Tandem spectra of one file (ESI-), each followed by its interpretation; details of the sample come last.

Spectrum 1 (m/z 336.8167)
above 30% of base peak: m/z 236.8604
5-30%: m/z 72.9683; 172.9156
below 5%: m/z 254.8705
Likely inorganic or metal-containing ion. Retention 1175 s. Energy setting: 35.

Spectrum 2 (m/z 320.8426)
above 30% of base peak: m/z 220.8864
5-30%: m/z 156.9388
Likely inorganic or metal-containing ion. Retention 1175 s. Energy setting: 35.

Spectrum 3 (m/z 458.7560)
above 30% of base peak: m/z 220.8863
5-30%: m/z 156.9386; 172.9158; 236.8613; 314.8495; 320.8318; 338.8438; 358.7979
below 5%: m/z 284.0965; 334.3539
Likely inorganic or metal-containing ion. Retention 1178 s. Energy setting: 35.

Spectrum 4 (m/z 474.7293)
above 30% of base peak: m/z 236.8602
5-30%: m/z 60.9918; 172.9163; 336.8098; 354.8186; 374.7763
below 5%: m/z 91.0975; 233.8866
Likely inorganic or metal-containing ion. Retention 1178 s. Energy setting: 35.

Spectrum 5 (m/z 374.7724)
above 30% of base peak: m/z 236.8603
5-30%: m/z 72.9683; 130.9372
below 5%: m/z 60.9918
Likely inorganic or metal-containing ion. Retention 1182 s. Energy setting: 35.

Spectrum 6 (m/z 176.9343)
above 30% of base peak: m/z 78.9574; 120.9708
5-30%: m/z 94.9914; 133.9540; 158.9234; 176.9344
Likely inorganic or metal-containing ion. Retention 1185 s. Energy setting: 35.

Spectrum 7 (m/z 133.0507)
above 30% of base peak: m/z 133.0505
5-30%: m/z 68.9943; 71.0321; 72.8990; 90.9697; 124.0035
Best ion formula, uncertain: C5H9O4-. Retention 1188 s. Energy setting: 35.

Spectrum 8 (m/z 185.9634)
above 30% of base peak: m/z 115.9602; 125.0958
Likely inorganic or metal-containing ion. This scan alone may not settle the call. Retention 1189 s. Energy setting: 35.

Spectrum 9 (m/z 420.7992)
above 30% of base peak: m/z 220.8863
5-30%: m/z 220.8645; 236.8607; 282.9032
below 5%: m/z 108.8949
Likely inorganic or metal-containing ion. Retention 1192 s. Energy setting: 35.

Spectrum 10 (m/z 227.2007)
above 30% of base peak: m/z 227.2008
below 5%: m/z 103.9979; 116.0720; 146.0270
Best ion formula, uncertain: C14H27O2-. Retention 1195 s. Energy setting: 35.

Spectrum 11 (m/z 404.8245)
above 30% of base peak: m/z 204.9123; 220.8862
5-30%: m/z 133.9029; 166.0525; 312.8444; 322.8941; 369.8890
Likely inorganic or metal-containing ion. Retention 1202 s. Energy setting: 35.

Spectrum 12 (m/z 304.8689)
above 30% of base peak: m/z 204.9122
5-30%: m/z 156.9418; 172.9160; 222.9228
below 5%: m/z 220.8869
Likely inorganic or metal-containing ion. Retention 1202 s. Energy setting: 35.

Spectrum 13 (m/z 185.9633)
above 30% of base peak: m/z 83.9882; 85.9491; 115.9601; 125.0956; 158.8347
Likely inorganic or metal-containing ion. Retention 1219 s. Energy setting: 35.

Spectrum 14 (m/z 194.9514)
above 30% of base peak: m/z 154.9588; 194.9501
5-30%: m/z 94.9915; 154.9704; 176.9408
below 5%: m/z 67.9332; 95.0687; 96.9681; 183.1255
Likely inorganic or metal-containing ion. Retention 1220 s. Energy setting: 35.

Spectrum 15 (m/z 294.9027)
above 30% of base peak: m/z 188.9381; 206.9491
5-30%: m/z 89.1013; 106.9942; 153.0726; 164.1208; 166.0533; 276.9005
Likely inorganic or metal-containing ion. Retention 1223 s. Energy setting: 35.

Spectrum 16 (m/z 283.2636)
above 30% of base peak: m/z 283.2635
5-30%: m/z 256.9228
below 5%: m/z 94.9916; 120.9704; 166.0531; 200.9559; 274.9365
Best ion formula, uncertain: C18H35O2-. Retention 1226 s. Energy setting: 35.

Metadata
Organism: Mus musculus
MS platform: Thermo Q Exactive Orbitrap
Study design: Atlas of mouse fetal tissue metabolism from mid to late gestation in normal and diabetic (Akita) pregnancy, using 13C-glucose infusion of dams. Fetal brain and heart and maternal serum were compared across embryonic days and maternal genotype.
Material: fetal heart
Treatment: 13C-glucose infusion of dam for 3 hours
Health: diabetic pregnancy (hyperglycemic)
Genotype: Akita diabetic dam
Time: embryonic day 12
Study: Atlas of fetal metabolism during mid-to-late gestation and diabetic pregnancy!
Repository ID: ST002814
